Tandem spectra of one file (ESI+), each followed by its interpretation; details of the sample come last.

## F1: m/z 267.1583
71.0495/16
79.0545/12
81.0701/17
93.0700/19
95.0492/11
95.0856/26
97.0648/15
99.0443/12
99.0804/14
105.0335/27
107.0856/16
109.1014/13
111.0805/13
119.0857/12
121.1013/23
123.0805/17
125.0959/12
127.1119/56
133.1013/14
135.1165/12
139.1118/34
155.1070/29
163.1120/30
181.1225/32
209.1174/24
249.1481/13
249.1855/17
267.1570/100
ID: Mass differences fit H2O to 249.1481, C5H8O4 to 135.1165, C6H10O4 to 121.1013. Formula candidates: C15H23O4+ (96% of fragment height). Assuming C15H23O4+: assigned ions: 249.1481 C15H21O3+, 209.1174 C12H17O3+, 181.1225 C11H17O2+, 163.1120 C11H15O+, 155.1070 C9H15O2+, 139.1118 C9H15O+, 135.1165 C10H15+, 133.1013 C10H13+, 127.1119 C8H15O+, 125.0959 C8H13O+, 123.0805 C8H11O+, 121.1013 C9H13+, 119.0857 C9H11+, 111.0805 C7H11O+, 109.1014 C8H13+, 107.0856 C8H11+, 105.0335 C7H5O+, 99.0804 C6H11O+, 99.0443 C5H7O2+, 97.0648 C6H9O+, 95.0856 C7H11+, 95.0492 C6H7O+, 93.0700 C7H9+, 81.0701 C6H9+, 79.0545 C6H7+, 71.0495 C4H7O+. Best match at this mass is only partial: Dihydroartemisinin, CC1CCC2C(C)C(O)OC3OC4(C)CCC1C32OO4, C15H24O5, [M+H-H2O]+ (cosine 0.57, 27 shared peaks). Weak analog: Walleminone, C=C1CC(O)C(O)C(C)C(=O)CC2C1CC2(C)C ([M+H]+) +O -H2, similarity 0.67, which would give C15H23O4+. Observed at 4.1 min.

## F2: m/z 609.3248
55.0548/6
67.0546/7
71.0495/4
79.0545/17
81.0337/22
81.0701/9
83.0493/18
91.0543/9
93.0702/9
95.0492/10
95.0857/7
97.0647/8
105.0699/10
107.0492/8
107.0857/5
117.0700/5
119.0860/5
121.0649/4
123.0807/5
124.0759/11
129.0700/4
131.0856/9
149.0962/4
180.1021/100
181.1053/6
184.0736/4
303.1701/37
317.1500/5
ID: Low-mass fragments fit 131.0856 C10H11+, 124.0759 C7H10NO+, 107.0857 C8H11+, 107.0492 C7H7O+, 105.0699 C8H9+, 95.0857 C7H11+, 95.0492 C6H7O+, 93.0702 C7H9+, 91.0543 C7H7+, 83.0493 C5H7O+, 81.0701 C6H9+, 81.0337 C5H5O+, 79.0545 C6H7+, 67.0546 C5H7+, 55.0548 C4H7+. Observed at 4.1 min.

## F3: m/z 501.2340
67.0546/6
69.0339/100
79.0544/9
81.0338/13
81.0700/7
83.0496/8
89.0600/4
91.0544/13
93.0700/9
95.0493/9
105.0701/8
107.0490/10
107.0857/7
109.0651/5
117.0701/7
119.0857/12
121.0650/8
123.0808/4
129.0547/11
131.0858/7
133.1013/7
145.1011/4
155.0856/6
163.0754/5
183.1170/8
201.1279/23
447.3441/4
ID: Formula candidates: C24H37O11+ (100% of fragment height). Assuming C24H37O11+: peaks explained: 201.1279 C14H17O+, 183.1170 C14H15+, 163.0754 C10H11O2+, 155.0856 C12H11+, 145.1011 C11H13+, 133.1013 C10H13+, 131.0858 C10H11+, 129.0547 C6H9O3+, 123.0808 C8H11O+, 121.0650 C8H9O+, 119.0857 C9H11+, 117.0701 C9H9+, 109.0651 C7H9O+, 107.0857 C8H11+, 107.0490 C7H7O+, 105.0701 C8H9+, 95.0493 C6H7O+, 93.0700 C7H9+, 91.0544 C7H7+, 89.0600 C4H9O2+, 83.0496 C5H7O+, 81.0700 C6H9+, 81.0338 C5H5O+, 79.0544 C6H7+, 69.0339 C4H5O+, 67.0546 C5H7+. Observed at 4.1 min.

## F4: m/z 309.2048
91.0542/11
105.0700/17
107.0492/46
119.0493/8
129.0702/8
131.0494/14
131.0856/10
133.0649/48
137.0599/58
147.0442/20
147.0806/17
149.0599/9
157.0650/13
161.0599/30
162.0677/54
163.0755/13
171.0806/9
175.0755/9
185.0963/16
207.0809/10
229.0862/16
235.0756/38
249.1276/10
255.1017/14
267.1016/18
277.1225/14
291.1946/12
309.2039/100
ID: Mass differences fit H2O to 291.1946. Low-mass fragments fit 131.0856 C10H11+, 107.0492 C7H7O+, 105.0700 C8H9+, 91.0542 C7H7+. Often a marker: 91.0542 (benzyl or tropylium); isomers are possible. Formula candidates: C18H29O4+ (69% of fragment height). Observed at 4.1 min.

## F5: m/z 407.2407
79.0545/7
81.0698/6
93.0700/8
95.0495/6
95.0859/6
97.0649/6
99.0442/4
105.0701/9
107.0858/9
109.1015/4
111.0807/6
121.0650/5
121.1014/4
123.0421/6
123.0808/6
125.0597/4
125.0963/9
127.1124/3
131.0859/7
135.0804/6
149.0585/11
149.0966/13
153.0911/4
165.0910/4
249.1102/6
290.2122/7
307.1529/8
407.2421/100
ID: Low-mass fragments fit 149.0966 C10H13O+, 135.0804 C9H11O+, 131.0859 C10H11+, 127.1124 C8H15O+, 125.0963 C8H13O+, 125.0597 C7H9O2+, 123.0808 C8H11O+, 121.1014 C9H13+, 121.0650 C8H9O+, 111.0807 C7H11O+, 109.1015 C8H13+, 107.0858 C8H11+, 105.0701 C8H9+, 99.0442 C5H7O2+, 97.0649 C6H9O+, 95.0859 C7H11+, 95.0495 C6H7O+, 93.0700 C7H9+, 81.0698 C6H9+, 79.0545 C6H7+. Observed at 4.2 min.

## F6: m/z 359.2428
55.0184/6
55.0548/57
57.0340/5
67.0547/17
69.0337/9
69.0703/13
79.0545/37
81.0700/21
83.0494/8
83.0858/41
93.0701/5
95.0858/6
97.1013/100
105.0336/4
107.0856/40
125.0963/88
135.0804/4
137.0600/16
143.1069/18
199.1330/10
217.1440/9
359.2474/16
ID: Tentative composition C19H35O6+. Another ion of the same compound would help confirm this. Observed at 4.2 min.
Peak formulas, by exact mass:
  55.0184 C3H3O+
  55.0548 C4H7+
  57.0340 C3H5O+
  67.0547 C5H7+
  69.0337 C4H5O+
  69.0703 C5H9+
  79.0545 C6H7+
  81.0700 C6H9+
  83.0494 C5H7O+
  83.0858 C6H11+
  93.0701 C7H9+
  95.0858 C7H11+
  97.1013 C7H13+
  105.0336 C7H5O+
  107.0856 C8H11+
  125.0963 C8H13O+
  135.0804 C9H11O+
  137.0600 C8H9O2+
  143.1069 C8H15O2+
  199.1330 C11H19O3+
  217.1440 C11H21O4+
  359.2474 precursor

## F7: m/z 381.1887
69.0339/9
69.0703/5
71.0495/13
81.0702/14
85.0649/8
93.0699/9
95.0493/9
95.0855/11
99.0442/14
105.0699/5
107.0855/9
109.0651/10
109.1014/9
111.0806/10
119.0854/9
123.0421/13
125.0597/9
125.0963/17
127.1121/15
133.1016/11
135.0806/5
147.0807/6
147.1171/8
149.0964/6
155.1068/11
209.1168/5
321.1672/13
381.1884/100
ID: Tentative composition C18H30NaO7+. The call may need more than this one scan. Observed at 4.2 min.
Peak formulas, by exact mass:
  69.0339 C4H5O+
  69.0703 C5H9+
  71.0495 C4H7O+
  81.0702 C6H9+
  85.0649 C5H9O+
  93.0699 C7H9+
  95.0493 C6H7O+
  95.0855 C7H11+
  99.0442 C5H7O2+
  105.0699 C8H9+
  107.0855 C8H11+
  109.0651 C7H9O+
  109.1014 C8H13+
  111.0806 C7H11O+
  119.0854 C9H11+
  123.0421 C5H8NaO2+
  125.0597 C7H9O2+
  125.0963 C8H13O+
  127.1121 C8H15O+
  133.1016 C10H13+
  135.0806 C9H11O+
  147.0807 C10H11O+
  147.1171 C11H15+
  149.0964 C10H13O+
  155.1068 C9H15O2+
  209.1168 C12H17O3+
  321.1672 C16H26NaO5+ (loss of C2H4O2)
  381.1884 precursor

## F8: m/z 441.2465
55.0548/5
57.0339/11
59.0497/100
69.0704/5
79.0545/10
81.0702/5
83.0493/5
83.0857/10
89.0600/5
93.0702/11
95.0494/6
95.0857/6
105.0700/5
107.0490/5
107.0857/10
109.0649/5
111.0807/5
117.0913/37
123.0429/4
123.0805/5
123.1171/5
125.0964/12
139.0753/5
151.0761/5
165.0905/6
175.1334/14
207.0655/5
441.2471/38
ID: Low-mass fragments fit 125.0964 C8H13O+, 123.1171 C9H15+, 117.0913 C6H13O2+, 109.0649 C7H9O+, 107.0857 C8H11+, 105.0700 C8H9+, 95.0857 C7H11+, 95.0494 C6H7O+, 93.0702 C7H9+, 83.0857 C6H11+, 83.0493 C5H7O+, 81.0702 C6H9+, 79.0545 C6H7+, 59.0497 C3H7O+, 57.0339 C3H5O+. Formula candidates: C23H37O8+ (96% of fragment height). Observed at 4.2 min.

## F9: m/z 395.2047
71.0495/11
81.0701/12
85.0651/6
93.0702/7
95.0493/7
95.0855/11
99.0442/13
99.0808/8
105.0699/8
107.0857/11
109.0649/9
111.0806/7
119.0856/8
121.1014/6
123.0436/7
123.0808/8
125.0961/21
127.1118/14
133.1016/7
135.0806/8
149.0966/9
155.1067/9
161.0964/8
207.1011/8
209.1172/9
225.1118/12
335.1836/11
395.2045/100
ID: Tentative composition C19H32NaO7+. Another ion of the same compound would help confirm this. Observed at 4.2 min.
Peak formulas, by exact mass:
  71.0495 C4H7O+
  81.0701 C6H9+
  85.0651 C5H9O+
  93.0702 C7H9+
  95.0493 C6H7O+
  95.0855 C7H11+
  99.0442 C5H7O2+
  99.0808 C6H11O+
  105.0699 C8H9+
  107.0857 C8H11+
  109.0649 C7H9O+
  111.0806 C7H11O+
  119.0856 C9H11+
  121.1014 C9H13+
  123.0436 C7H7O2+
  123.0808 C8H11O+
  125.0961 C8H13O+
  127.1118 C8H15O+
  133.1016 C10H13+
  135.0806 C9H11O+
  149.0966 C10H13O+
  155.1067 C9H15O2+
  161.0964 C11H13O+
  207.1011 C12H15O3+
  209.1172 C12H17O3+
  225.1118 C12H17O4+
  335.1836 C17H28NaO5+ (loss of C2H4O2)
  395.2045 precursor

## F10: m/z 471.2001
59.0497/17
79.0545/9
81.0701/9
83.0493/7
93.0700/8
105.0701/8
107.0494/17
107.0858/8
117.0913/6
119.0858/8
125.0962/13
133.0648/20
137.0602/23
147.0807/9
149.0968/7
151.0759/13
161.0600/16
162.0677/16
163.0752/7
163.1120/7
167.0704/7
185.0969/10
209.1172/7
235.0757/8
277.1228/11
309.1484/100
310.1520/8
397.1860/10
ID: Tentative composition C26H31O8+. Observed at 4.2 min.
Peak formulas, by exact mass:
  59.0497 C3H7O+
  79.0545 C6H7+
  81.0701 C6H9+
  83.0493 C5H7O+
  93.0700 C7H9+
  105.0701 C8H9+
  107.0494 C7H7O+
  107.0858 C8H11+
  117.0913 C6H13O2+
  119.0858 C9H11+
  125.0962 C8H13O+
  133.0648 C9H9O+
  137.0602 C8H9O2+
  147.0807 C10H11O+
  149.0968 C10H13O+
  151.0759 C9H11O2+
  161.0600 C10H9O2+
  162.0677 C10H10O2+•
  163.0752 C10H11O2+
  163.1120 C11H15O+
  167.0704 C9H11O3+
  185.0969 C13H13O+
  209.1172 C12H17O3+
  235.0757 C16H11O2+
  277.1228 C19H17O2+
  309.1484 C20H21O3+

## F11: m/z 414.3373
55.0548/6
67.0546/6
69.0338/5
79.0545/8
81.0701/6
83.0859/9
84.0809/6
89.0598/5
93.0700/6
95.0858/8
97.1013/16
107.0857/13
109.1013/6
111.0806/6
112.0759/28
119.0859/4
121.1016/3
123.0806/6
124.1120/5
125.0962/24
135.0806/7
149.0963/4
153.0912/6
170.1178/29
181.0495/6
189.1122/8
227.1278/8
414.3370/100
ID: Tentative composition C27H44NO2+. This scan alone may not settle the call. Observed at 4.2 min.
Peak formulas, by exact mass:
  55.0548 C4H7+
  67.0546 C5H7+
  69.0338 C4H5O+
  79.0545 C6H7+
  81.0701 C6H9+
  83.0859 C6H11+
  84.0809 C5H10N+
  93.0700 C7H9+
  95.0858 C7H11+
  97.1013 C7H13+
  107.0857 C8H11+
  109.1013 C8H13+
  111.0806 C7H11O+
  112.0759 C6H10NO+
  119.0859 C9H11+
  121.1016 C9H13+
  123.0806 C8H11O+
  124.1120 C8H14N+
  125.0962 C8H13O+
  135.0806 C9H11O+
  149.0963 C10H13O+
  153.0912 C9H13O2+
  170.1178 C9H16NO2+
  414.3370 precursor
Possible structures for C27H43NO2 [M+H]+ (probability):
  0.09 CC1C=CC2(NC1)OC1CC3C4CCC5CC(O)CCC5(C)C4CCC3(C)C1C2C (in silico)
  0.05 CC1CNC2=C(C1)OC1CC3C4CCC5CC(O)CCC5(C)C4CCC3(C)C1C2C
  0.04 CC1CN=C(C(C)C2CCC3C4CCC5CC(O)CCC5(C)C4CCC23C)C(=O)C1
  0.82 something else

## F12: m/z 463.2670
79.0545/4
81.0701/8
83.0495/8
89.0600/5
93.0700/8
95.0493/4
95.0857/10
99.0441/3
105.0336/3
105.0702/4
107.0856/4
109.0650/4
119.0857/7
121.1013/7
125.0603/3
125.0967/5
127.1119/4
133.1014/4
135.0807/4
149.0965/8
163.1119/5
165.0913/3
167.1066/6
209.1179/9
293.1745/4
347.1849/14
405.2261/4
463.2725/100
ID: Low-mass fragments fit 163.1119 C11H15O+, 149.0965 C10H13O+, 135.0807 C9H11O+, 133.1014 C10H13+, 127.1119 C8H15O+, 125.0967 C8H13O+, 125.0603 C7H9O2+, 121.1013 C9H13+, 119.0857 C9H11+, 109.0650 C7H9O+, 107.0856 C8H11+, 105.0702 C8H9+, 99.0441 C5H7O2+, 95.0857 C7H11+, 95.0493 C6H7O+, 93.0700 C7H9+, 89.0600 C4H9O2+, 83.0495 C5H7O+, 81.0701 C6H9+, 79.0545 C6H7+. Often a marker: 89.0600 (polyethylene glycol unit); isomers are possible. Formula candidates: C26H39O7+ (100% of fragment height). Observed at 4.2 min.

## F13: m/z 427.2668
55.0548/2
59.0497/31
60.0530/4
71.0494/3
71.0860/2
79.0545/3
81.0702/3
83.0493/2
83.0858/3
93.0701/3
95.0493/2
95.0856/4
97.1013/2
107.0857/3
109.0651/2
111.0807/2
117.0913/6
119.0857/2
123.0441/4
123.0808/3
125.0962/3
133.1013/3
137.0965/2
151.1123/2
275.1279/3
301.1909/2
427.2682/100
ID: Low-mass fragments fit 151.1123 C10H15O+, 137.0965 C9H13O+, 133.1013 C10H13+, 125.0962 C8H13O+, 123.0808 C8H11O+, 123.0441 C7H7O2+, 119.0857 C9H11+, 117.0913 C6H13O2+, 111.0807 C7H11O+, 109.0651 C7H9O+, 107.0857 C8H11+, 97.1013 C7H13+, 95.0856 C7H11+, 95.0493 C6H7O+, 93.0701 C7H9+, 83.0858 C6H11+, 83.0493 C5H7O+, 81.0702 C6H9+, 79.0545 C6H7+, 71.0860 C5H11+, 71.0494 C4H7O+, 59.0497 C3H7O+, 55.0548 C4H7+. Formula candidates: C21H40NaO7+ (87% of fragment height). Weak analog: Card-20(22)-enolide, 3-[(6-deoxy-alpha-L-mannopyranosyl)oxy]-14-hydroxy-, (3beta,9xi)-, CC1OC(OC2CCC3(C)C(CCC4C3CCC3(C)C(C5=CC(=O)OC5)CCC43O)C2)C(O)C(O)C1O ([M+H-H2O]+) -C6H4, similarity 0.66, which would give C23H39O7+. Observed at 4.2 min.

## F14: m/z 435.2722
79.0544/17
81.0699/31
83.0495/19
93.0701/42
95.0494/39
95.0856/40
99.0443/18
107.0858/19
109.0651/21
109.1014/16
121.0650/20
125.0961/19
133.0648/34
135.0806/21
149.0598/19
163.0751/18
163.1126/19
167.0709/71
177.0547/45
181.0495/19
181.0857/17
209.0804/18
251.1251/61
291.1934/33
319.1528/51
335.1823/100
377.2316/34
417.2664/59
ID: Low-mass fragments fit 167.0709 C9H11O3+, 163.1126 C11H15O+, 135.0806 C9H11O+, 125.0961 C8H13O+, 121.0650 C8H9O+, 109.1014 C8H13+, 109.0651 C7H9O+, 107.0858 C8H11+, 99.0443 C5H7O2+, 95.0856 C7H11+, 95.0494 C6H7O+, 93.0701 C7H9+, 83.0495 C5H7O+, 81.0699 C6H9+, 79.0544 C6H7+. Formula candidates: C23H40NaO6+ (94% of fragment height). Observed at 4.2 min.

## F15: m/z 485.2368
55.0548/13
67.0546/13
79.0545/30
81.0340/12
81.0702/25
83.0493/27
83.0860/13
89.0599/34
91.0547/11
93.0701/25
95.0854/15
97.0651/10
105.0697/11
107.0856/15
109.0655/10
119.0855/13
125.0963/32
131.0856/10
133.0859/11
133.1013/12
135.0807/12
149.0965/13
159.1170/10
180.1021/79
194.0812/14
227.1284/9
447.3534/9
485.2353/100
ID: Low-mass fragments fit 159.1170 C12H15+, 149.0965 C10H13O+, 135.0807 C9H11O+, 133.1013 C10H13+, 133.0859 C6H13O3+, 131.0856 C10H11+, 125.0963 C8H13O+, 119.0855 C9H11+, 109.0655 C7H9O+, 107.0856 C8H11+, 105.0697 C8H9+, 97.0651 C6H9O+, 95.0854 C7H11+, 93.0701 C7H9+, 91.0547 C7H7+, 89.0599 C4H9O2+, 83.0860 C6H11+, 83.0493 C5H7O+, 81.0702 C6H9+, 81.0340 C5H5O+, 79.0545 C6H7+, 67.0546 C5H7+, 55.0548 C4H7+. Often a marker: 89.0599 (polyethylene glycol unit); isomers are possible. Observed at 4.2 min.

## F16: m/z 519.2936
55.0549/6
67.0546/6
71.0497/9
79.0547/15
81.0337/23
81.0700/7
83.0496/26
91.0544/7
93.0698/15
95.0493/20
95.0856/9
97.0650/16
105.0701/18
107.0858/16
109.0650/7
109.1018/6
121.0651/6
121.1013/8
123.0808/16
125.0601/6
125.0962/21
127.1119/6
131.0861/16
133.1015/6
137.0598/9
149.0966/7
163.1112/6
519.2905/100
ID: Low-mass fragments fit 149.0966 C10H13O+, 133.1015 C10H13+, 131.0861 C10H11+, 127.1119 C8H15O+, 125.0962 C8H13O+, 125.0601 C7H9O2+, 123.0808 C8H11O+, 121.1013 C9H13+, 121.0651 C8H9O+, 109.1018 C8H13+, 109.0650 C7H9O+, 107.0858 C8H11+, 105.0701 C8H9+, 97.0650 C6H9O+, 95.0856 C7H11+, 95.0493 C6H7O+, 93.0698 C7H9+, 91.0544 C7H7+, 83.0496 C5H7O+, 81.0700 C6H9+, 81.0337 C5H5O+, 79.0547 C6H7+, 71.0497 C4H7O+, 67.0546 C5H7+, 55.0549 C4H7+. Often a marker: 91.0544 (benzyl or tropylium); isomers are possible. Formula candidates: C29H43O8+ (100% of fragment height). Observed at 4.2 min.

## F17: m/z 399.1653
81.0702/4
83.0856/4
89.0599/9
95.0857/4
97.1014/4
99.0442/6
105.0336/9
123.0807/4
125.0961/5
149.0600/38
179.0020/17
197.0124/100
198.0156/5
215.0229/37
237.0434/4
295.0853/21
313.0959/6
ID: Composition C19H27O9+; not identified further. This scan alone may not settle the call. Some main peaks are unassigned, so the spectrum may be mixed. Observed at 4.2 min.

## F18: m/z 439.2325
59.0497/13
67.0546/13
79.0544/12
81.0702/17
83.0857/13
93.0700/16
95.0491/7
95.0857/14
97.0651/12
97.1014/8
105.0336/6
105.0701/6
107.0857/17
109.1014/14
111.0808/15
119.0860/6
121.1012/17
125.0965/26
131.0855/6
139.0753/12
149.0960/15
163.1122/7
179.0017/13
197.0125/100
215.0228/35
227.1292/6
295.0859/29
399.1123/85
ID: Low-mass fragments fit 163.1122 C11H15O+, 131.0855 C10H11+, 125.0965 C8H13O+, 121.1012 C9H13+, 119.0860 C9H11+, 111.0808 C7H11O+, 109.1014 C8H13+, 107.0857 C8H11+, 105.0701 C8H9+, 97.1014 C7H13+, 97.0651 C6H9O+, 95.0857 C7H11+, 95.0491 C6H7O+, 93.0700 C7H9+, 83.0857 C6H11+, 81.0702 C6H9+, 79.0544 C6H7+, 67.0546 C5H7+, 59.0497 C3H7O+. Observed at 4.2 min.

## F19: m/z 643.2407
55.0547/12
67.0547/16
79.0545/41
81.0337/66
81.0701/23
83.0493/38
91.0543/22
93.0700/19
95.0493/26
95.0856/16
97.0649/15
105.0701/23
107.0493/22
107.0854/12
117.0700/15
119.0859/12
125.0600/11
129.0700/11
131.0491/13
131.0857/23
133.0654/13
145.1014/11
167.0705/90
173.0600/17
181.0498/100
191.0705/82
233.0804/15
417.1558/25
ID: Likely formula C33H38O13 ([M+H]+, ion C33H39O13+). This scan alone may not settle the call. Observed at 4.2 min.
Peak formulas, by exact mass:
  55.0547 C4H7+
  67.0547 C5H7+
  79.0545 C6H7+
  81.0337 C5H5O+
  81.0701 C6H9+
  83.0493 C5H7O+
  91.0543 C7H7+
  93.0700 C7H9+
  95.0493 C6H7O+
  95.0856 C7H11+
  97.0649 C6H9O+
  105.0701 C8H9+
  107.0493 C7H7O+
  107.0854 C8H11+
  117.0700 C9H9+
  119.0859 C9H11+
  125.0600 C7H9O2+
  129.0700 C10H9+
  131.0491 C9H7O+
  131.0857 C10H11+
  133.0654 C9H9O+
  145.1014 C11H13+
  167.0705 C9H11O3+
  173.0600 C11H9O2+
  181.0498 C9H9O4+
  191.0705 C11H11O3+
  233.0804 C13H13O4+
  417.1558 C22H25O8+

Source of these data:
Organism: Homo sapiens
Instrument: Q Exactive
Sample metadata: material: feces; extract: 90% methanol; swab type: S2; method: C18 RP-UHPLC Q Exactive positive
Dataset: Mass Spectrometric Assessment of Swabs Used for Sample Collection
